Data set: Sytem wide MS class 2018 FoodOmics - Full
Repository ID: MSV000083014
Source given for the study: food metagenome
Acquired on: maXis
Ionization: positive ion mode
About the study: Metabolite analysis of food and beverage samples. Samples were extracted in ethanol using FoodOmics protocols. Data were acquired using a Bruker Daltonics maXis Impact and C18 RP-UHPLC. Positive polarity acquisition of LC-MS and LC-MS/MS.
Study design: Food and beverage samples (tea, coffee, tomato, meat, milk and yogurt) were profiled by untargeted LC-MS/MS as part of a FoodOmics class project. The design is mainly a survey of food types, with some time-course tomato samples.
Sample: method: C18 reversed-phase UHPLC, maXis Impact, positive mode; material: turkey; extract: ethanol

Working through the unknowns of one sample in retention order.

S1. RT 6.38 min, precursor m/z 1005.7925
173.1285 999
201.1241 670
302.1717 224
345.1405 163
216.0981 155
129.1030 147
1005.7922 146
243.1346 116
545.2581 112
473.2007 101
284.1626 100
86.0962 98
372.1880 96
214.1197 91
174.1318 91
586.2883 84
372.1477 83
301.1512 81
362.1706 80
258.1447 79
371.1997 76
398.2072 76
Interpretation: By mass alone: 129.1030 C6H13N2O+, 86.0962 C5H12N+.

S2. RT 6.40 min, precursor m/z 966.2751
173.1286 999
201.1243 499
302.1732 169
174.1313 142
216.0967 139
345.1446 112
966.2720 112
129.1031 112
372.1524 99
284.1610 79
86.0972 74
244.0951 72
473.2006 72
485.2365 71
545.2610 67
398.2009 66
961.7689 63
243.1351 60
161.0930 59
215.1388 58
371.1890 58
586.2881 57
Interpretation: By mass alone: 86.0972 C5H12N+.

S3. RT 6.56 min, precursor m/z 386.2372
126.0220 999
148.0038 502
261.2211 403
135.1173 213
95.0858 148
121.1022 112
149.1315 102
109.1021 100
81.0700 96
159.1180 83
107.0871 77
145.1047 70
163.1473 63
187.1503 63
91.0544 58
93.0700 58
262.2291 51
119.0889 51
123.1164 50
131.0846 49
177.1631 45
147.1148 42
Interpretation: Tentatively the lipid FA 18:3 amide of taurine (C20H35NO4S, [M+H]+). Confidence 0.78.
Assigned peaks: 81.0700: C6H9+ | 91.0544: C7H7+ | 93.0700: C7H9+ | 95.0858: C7H11+ | 119.0889: C6H15S+ | 123.1164: C9H15+ | 126.0220: C2H8NO3S+ | 131.0846: C10H11+ | 135.1173: C10H15+ | 145.1047: C8H17S+ | 149.1315: C11H17+ | 163.1473: C12H19+ | 177.1631: C13H21+ | 187.1503: C11H23S+ loss of C9H13NO4 | 261.2211: C18H29O+ loss of C2H7NO3S
